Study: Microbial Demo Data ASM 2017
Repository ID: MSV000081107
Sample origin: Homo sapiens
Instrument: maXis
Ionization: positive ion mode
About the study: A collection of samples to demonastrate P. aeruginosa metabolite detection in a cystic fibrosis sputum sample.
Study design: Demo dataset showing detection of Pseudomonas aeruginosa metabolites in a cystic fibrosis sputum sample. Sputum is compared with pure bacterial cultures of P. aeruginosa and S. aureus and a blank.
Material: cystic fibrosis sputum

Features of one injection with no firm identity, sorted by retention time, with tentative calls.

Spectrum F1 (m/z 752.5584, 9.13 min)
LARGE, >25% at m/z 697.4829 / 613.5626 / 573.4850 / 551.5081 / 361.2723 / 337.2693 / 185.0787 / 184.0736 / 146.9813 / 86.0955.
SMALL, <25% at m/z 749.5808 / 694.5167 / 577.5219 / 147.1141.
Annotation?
Best ion formula, uncertain: C43H79NO7P+.

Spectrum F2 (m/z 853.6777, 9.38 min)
LARGE, >25% at m/z 794.5938 / 783.5696 / 184.0738.
SMALL, <25% at m/z 795.5950 / 792.5905 / 725.5008 / 723.4985 / 670.6144 [C44H80NO3+] / 667.5904 [C40H80N2O3P+] / 478.3221 / 305.9896 / 283.9951 / 208.0000 [C5H7NO6P+] / 185.0707 [C11H9N2O+].
What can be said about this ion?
Best ion formula, uncertain: C49H94N2O7P+. (p = 0.57)

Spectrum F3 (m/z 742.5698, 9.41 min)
LARGE, >25% at m/z 603.5337 [C39H71O4+] / 184.0741.
SMALL, <25% at m/z 742.5747 [precursor] / 683.5018 [C39H72O7P+] / 681.4703 / 605.5518 [C39H73O4+] / 604.5363 / 482.3349 / 269.2018 / 185.0778 / 184.2144 / 161.1331 [C12H17+] / 109.1010 [C8H13+] / 95.0888.
What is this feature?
Tentatively the lipid PC O-34:3 (C42H80NO7P, [M+H]+). (p = 0.61)
